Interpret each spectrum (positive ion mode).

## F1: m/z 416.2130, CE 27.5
61.0293 [9%](C2H5O2+) 69.0343 [15%](C4H5O+) 81.0342 [6%](C5H5O+) 85.0291 [100%](C4H5O2+) 97.0290 [22%](C5H5O2+) 109.0288 [6%](C6H5O2+) 127.0392 [26%](C6H7O3+) 145.0496 [53%](C6H9O4+) 163.0602 [31%](C6H11O5+) 416.2072 [20%]
-> [M+NH4]+ of C16H30O11; a weak lead is CCCCOC1OC(CO)C(OC2OC(CO)C(O)C(O)C2O)C(O)C1O or something close to it.
Ranked candidates for C16H30O11 [M+NH4]+: CCCCOC1OC(CO)C(OC2OC(CO)C(O)C(O)C2O)C(O)C1O: 0.34; something else: 0.66

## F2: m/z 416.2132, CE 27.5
61.0293 [8%](C2H5O2+) 69.0343 [16%](C4H5O+) 85.0291 [100%](C4H5O2+) 97.0290 [19%](C5H5O2+) 127.0392 [24%](C6H7O3+) 145.0497 [53%](C6H9O4+) 163.0602 [31%](C6H11O5+) 184.0967 [7%](C9H14NO3+) 254.1385 [9%](C13H20NO4+) 416.2188 [23%]
-> [M+NH4]+ of C16H30O11; a weak lead is CCCCOC1OC(CO)C(OC2OC(CO)C(O)C(O)C2O)C(O)C1O or something close to it.
Ranked candidates for C16H30O11 [M+NH4]+: CCCCOC1OC(CO)C(OC2OC(CO)C(O)C(O)C2O)C(O)C1O: 0.34; something else: 0.66

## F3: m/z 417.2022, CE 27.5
58.0660 [3%] 72.0816 [3%] 84.0815 [100%](C5H10N+) 85.0847 [2%] 123.0443 [4%](C7H7O2+) 127.1232 [47%](C7H15N2+) 151.0390 [3%] 191.0704 [6%](C11H11O3+) 222.1125 [3%] 417.2015 [7%](C22H29N2O6+ precursor)
-> Best ion formula, uncertain: C22H29N2O6+.

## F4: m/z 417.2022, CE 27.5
58.0660 [3%] 72.0816 [15%](C4H10N+) 84.0814 [100%](C5H10N+) 86.0970 [18%](C5H12N+) 123.0443 [4%] 127.1232 [45%](C7H15N2+) 185.1650 [3%] 191.0704 [5%](C11H11O3+) 213.1596 [3%] 417.2021 [5%](C22H29N2O6+ precursor)
-> Best ion formula, uncertain: C22H29N2O6+.

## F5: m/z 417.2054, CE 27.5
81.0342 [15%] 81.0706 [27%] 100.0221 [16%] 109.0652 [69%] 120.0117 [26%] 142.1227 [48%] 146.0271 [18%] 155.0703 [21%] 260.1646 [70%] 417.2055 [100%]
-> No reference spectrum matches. Formula candidates: C19H33N2O6S+ (76% of fragment height). Top candidate: [M+H]+ of C19H32N2O6S. If C19H33N2O6S+: fragment formulas: 260.1646 C16H22NO2+, 155.0703 C8H11O3+, 146.0271 C5H8NO2S+, 142.1227 C8H16NO+, 120.0117 C3H6NO2S+, 109.0652 C7H9O+, 100.0221 C4H6NS+, 81.0706 C6H9+, 81.0342 C5H5O+.

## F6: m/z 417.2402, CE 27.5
67.0550 [50%](C5H7+) 79.0549 [16%](C6H7+) 81.0706 [61%](C6H9+) 93.0705 [17%](C7H9+) 95.0860 [53%](C7H11+) 98.9847 [75%](H4O4P+) 109.1016 [25%](C8H13+) 155.0103 [100%](C3H8O5P+) 245.2265 [21%](C18H29+) 263.2370 [47%](C18H31O+)
-> Best ion formula, uncertain: C21H38O6P+.
Ranked candidates for C21H37O6P [M+H]+: CPA(18:2(9Z,12Z)/0:0), CCCCCC=CCC=CCCCCCCCC(=O)OCC1COP(=O)(O)O1: 0.43; something else: 0.57

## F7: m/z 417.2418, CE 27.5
69.0707 [8%](C5H9+) 122.0966 [6%](C8H12N+) 150.0914 [9%](C9H12NO+) 168.1022 [5%](C9H14NO2+) 278.2118 [12%](C17H28NO2+) 296.2221 [32%](C17H30NO3+) 312.1994 [7%](C17H30NO2S+) 330.2097 [8%](C17H32NO3S+) 399.2313 [8%](C20H35N2O4S+) 417.2421 [100%](C20H37N2O5S+ precursor)
-> Best ion formula, uncertain: C20H37N2O5S+.

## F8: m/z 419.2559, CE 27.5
55.0551 [19%](C4H7+) 67.0551 [24%](C5H7+) 69.0707 [24%](C5H9+) 81.0706 [27%](C6H9+) 83.0862 [18%](C6H11+) 95.0861 [26%](C7H11+) 98.9847 [74%](H4O4P+) 121.1015 [14%](C9H13+) 155.0105 [100%](C3H8O5P+) 265.2528 [19%](C18H33O+)
-> [M+H]+ of C21H39O6P; a weak lead is CPA(18:1(9Z)/0:0), CCCCCCCCC=CCCCCCCCC(=O)OCC1COP(=O)(O)O1 or something close to it. Likely class: Glycerophospholipids.

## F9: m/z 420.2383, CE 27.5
81.0705 [7%](C6H9+) 134.0966 [5%](C9H12N+) 137.0599 [6%](C8H9O2+) 152.1070 [17%](C9H14NO+) 214.1437 [4%](C11H20NO3+) 236.1649 [4%](C14H22NO2+) 314.1755 [5%](C19H24NO3+) 388.2114 [4%](C22H30NO5+) 402.2277 [10%](C23H32NO5+) 420.2375 [100%](C23H34NO6+ precursor)
-> Likely formula C23H33NO6 ([M+H]+, ion C23H34NO6+).

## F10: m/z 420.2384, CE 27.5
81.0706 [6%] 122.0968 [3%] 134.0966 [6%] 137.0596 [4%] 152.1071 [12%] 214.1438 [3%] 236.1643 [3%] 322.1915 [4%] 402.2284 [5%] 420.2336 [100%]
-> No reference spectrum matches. No confident formula. Mass differences fit H2O to 402.2284. Small ions: 152.1071 C9H14NO+, 134.0966 C9H12N+, 122.0968 C8H12N+.

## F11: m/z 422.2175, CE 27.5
96.0812 [5%](C6H10N+) 109.0652 [7%](C7H9O+) 238.1075 [10%](C12H16NO4+) 308.1852 [5%](C17H26NO4+) 320.1859 [16%](C18H26NO4+) 350.1957 [8%](C19H28NO5+) 352.2115 [11%](C19H30NO5+) 378.1911 [8%](C20H28NO6+) 394.2225 [14%](C21H32NO6+) 422.2165 [100%](C22H32NO7+ precursor)
-> Likely formula C22H31NO7 ([M+H]+, ion C22H32NO7+).
Ranked candidates for C22H31NO7 [M+H]+: CCC1C2OC(=O)C(C)C2C(=O)CC(C2CC(C)C(=O)O2)N2CCCCC1(O)C2=O: 0.24; CCC1C2C(OC13OC(=O)C(C)C3O)C(=O)CCN1C(C3CC(C)C(=O)O3)CCC21 (in silico): 0.07; something else: 0.69

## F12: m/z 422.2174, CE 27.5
67.0551 [5%](C5H7+) 81.0706 [6%](C6H9+) 109.0650 [8%](C7H9O+) 236.1640 [5%](C14H22NO2+) 238.1075 [21%](C12H16NO4+) 238.1432 [8%](C13H20NO3+) 350.1961 [13%](C19H28NO5+) 378.1909 [43%](C20H28NO6+) 394.2231 [7%](C21H32NO6+) 422.2154 [100%](C22H32NO7+ precursor)
-> Likely formula C22H31NO7 ([M+H]+, ion C22H32NO7+).

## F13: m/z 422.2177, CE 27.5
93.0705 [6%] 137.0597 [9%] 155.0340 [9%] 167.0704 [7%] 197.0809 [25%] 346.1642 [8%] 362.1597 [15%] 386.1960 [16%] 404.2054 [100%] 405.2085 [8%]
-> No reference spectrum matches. No confident formula. Mass differences fit 2 H2O to 386.1960. Small ions: 155.0340 C7H7O4+, 93.0705 C7H9+.

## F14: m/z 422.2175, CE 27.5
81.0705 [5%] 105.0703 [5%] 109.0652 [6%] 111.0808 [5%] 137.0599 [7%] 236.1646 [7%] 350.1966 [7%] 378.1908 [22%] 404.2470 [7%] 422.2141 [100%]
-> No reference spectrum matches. Formula candidates: C22H32NO7+ (76% of fragment height). Top candidate: [M+H]+ of C22H31NO7. If C22H32NO7+: peaks explained: 378.1908 C20H28NO6+, 350.1966 C19H28NO5+, 236.1646 C14H22NO2+, 137.0599 C8H9O2+, 111.0808 C7H11O+, 109.0652 C7H9O+, 105.0703 C8H9+, 81.0705 C6H9+.

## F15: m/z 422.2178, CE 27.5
55.0552 [5%](C4H7+) 69.0343 [4%](C4H5O+) 69.0707 [8%](C5H9+) 83.0862 [13%](C6H11+) 124.1123 [4%](C8H14N+) 142.1228 [5%](C8H16NO+) 204.1383 [4%](C13H18NO+) 404.2068 [21%](C22H30NO6+) 405.2102 [4%] 422.2173 [100%](C22H32NO7+ precursor)
-> Best ion formula, uncertain: C22H32NO7+.

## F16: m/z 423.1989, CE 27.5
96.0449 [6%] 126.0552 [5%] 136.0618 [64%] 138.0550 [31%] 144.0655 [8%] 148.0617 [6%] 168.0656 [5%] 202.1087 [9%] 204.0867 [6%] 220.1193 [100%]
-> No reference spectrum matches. Formula candidates: C18H27N6O6+ (95% of fragment height). Mass differences fit C8H13NO5 to 220.1193. Small ions: 168.0656 C8H10NO3+, 148.0617 C6H6N5+, 144.0655 C6H10NO3+, 138.0550 C7H8NO2+, 136.0618 C5H6N5+, 126.0552 C6H8NO2+, 96.0449 C5H6NO+. Often a marker: 136.0618 (protonated adenine); isomers are possible.

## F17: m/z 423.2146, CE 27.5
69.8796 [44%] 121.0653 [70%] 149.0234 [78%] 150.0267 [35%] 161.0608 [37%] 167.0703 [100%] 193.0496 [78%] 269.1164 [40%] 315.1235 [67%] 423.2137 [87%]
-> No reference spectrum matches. No confident formula. Small ions: 121.0653 C8H9O+.

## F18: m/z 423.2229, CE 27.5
55.0551 [36%](C4H7+) 69.0343 [25%](C4H5O+) 69.0707 [56%](C5H9+) 83.0862 [100%](C6H11+) 85.0291 [44%](C4H5O2+) 87.0083 [24%](C3H3O3+) 105.0186 [23%](C3H5O4+) 127.0392 [33%](C6H7O3+) 157.1588 [92%](C10H21O+) 423.2227 [23%](C19H35O10+ precursor)
-> Likely formula C19H34O10 ([M+H]+, ion C19H35O10+). Likely class: Fatty Acyls.

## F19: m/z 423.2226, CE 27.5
55.0551 [38%](C4H7+) 69.0707 [38%](C5H9+) 83.0862 [100%](C6H11+) 85.0291 [33%](C4H5O2+) 87.0084 [20%](C3H3O3+) 97.1018 [18%](C7H13+) 105.0187 [27%](C3H5O4+) 127.0392 [19%](C6H7O3+) 139.1483 [19%](C10H19+) 157.1589 [31%](C10H21O+)
-> Likely formula C19H34O10 ([M+H]+, ion C19H35O10+). Likely class: Fatty Acyls.

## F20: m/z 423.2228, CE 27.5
55.0551 [30%](C4H7+) 57.0708 [20%](C4H9+) 69.0707 [30%](C5H9+) 83.0862 [100%](C6H11+) 85.0291 [32%](C4H5O2+) 87.0083 [17%](C3H3O3+) 127.0392 [19%](C6H7O3+) 139.1484 [17%](C10H19+) 141.1276 [19%](C9H17O+) 157.1588 [35%](C10H21O+)
-> Likely formula C19H34O10 ([M+H]+, ion C19H35O10+). Likely class: Fatty Acyls.

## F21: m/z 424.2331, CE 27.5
69.0707 [3%] 80.0501 [27%](C5H6N+) 96.0811 [3%] 112.1124 [7%](C7H14N+) 122.0966 [29%](C8H12N+) 140.1070 [78%](C8H14NO+) 158.1176 [100%](C8H16NO2+) 159.1210 [3%] 406.2213 [4%](C22H32NO6+) 424.2313 [27%](C22H34NO7+ precursor)
-> Best ion formula, uncertain: C22H34NO7+.

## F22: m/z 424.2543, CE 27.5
69.0707 [19%](C5H9+) 81.0706 [21%](C6H9+) 85.0291 [24%](C4H5O2+) 121.1015 [14%](C9H13+) 123.1171 [29%](C9H15+) 147.1169 [34%](C11H15+) 165.1276 [23%](C11H17O+) 183.1380 [90%](C11H19O2+) 201.1485 [100%](C11H21O3+) 406.2220 [13%]
-> Likely formula C19H34O9 ([M+NH4]+, ion C19H38NO9+).

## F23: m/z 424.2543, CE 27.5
69.0707 [21%](C5H9+) 81.0706 [22%](C6H9+) 85.0291 [27%](C4H5O2+) 121.1014 [10%](C9H13+) 123.1170 [29%](C9H15+) 141.0700 [29%](C11H9+) 147.1168 [31%](C11H15+) 165.1277 [20%](C11H17O+) 183.1380 [100%](C11H19O2+) 201.1485 [96%](C11H21O3+)
-> Likely formula C19H34O9 ([M+NH4]+, ion C19H38NO9+).

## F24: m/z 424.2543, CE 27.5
69.0707 [14%](C5H9+) 71.0863 [12%](C5H11+) 81.0707 [13%](C6H9+) 85.0291 [12%](C4H5O2+) 111.0808 [72%](C7H11O+) 142.1224 [10%] 155.1432 [91%](C10H19O+) 183.1382 [100%](C11H19O2+) 201.1486 [44%](C11H21O3+) 406.2225 [21%]
-> Likely formula C19H34O9 ([M+NH4]+, ion C19H38NO9+).

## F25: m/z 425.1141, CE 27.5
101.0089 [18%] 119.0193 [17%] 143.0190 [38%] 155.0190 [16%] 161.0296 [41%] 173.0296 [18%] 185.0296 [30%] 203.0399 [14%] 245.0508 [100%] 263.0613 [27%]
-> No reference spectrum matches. Formula candidates: C20H22N2NaO5S+ (95% of fragment height). Mass differences fit C6H10O5 to 263.0613, C6H12O6 to 245.0508, C12H20O10 to 101.0089.

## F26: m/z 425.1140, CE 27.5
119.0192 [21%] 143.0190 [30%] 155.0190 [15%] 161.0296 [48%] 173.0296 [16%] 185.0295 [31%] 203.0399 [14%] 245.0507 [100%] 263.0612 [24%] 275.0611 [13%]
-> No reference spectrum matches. Formula candidates: C20H22N2NaO5S+ (94% of fragment height). Mass differences fit C6H10O5 to 263.0612, C6H12O6 to 245.0507.

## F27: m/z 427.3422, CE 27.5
55.0551 [25%](C4H7+) 57.0708 [34%](C4H9+) 67.0551 [29%](C5H7+) 69.0707 [41%](C5H9+) 71.0863 [23%](C5H11+) 81.0705 [41%](C6H9+) 83.0862 [30%](C6H11+) 95.0860 [39%](C7H11+) 371.3155 [34%](C22H43O4+) 427.3418 [100%](C25H47O5+ precursor)
-> Best ion formula, uncertain: C25H47O5+.

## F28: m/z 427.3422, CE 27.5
55.0551 [23%](C4H7+) 57.0708 [29%](C4H9+) 67.0551 [21%](C5H7+) 69.0707 [36%](C5H9+) 71.0863 [18%](C5H11+) 81.0706 [31%](C6H9+) 83.0862 [26%](C6H11+) 95.0861 [30%](C7H11+) 371.3155 [25%](C22H43O4+) 427.3417 [100%](C25H47O5+ precursor)
-> Best ion formula, uncertain: C25H47O5+.

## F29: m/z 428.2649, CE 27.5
69.0343 [9%](C4H5O+) 85.0291 [5%](C4H5O2+) 86.0971 [9%](C5H12N+) 95.0860 [4%](C7H11+) 111.0808 [11%](C7H11O+) 168.1020 [4%](C9H14NO2+) 182.1177 [7%](C10H16NO2+) 200.1283 [9%](C10H18NO3+) 410.2543 [29%](C22H36NO6+) 428.2655 [100%](C22H38NO7+ precursor)
-> Likely formula C22H37NO7 ([M+H]+, ion C22H38NO7+).

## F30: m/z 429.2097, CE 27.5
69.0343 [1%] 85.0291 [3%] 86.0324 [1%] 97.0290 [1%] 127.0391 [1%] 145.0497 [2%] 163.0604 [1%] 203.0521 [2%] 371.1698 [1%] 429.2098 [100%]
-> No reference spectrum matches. No confident formula. Small ions: 163.0604 C6H11O5+, 145.0497 C6H9O4+, 127.0391 C6H7O3+, 97.0290 C5H5O2+. Often a marker: 163.0604 (hexose oxonium); isomers are possible.

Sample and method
Study organism: Stemona japonica
Acquired on: Q Exactive
Study: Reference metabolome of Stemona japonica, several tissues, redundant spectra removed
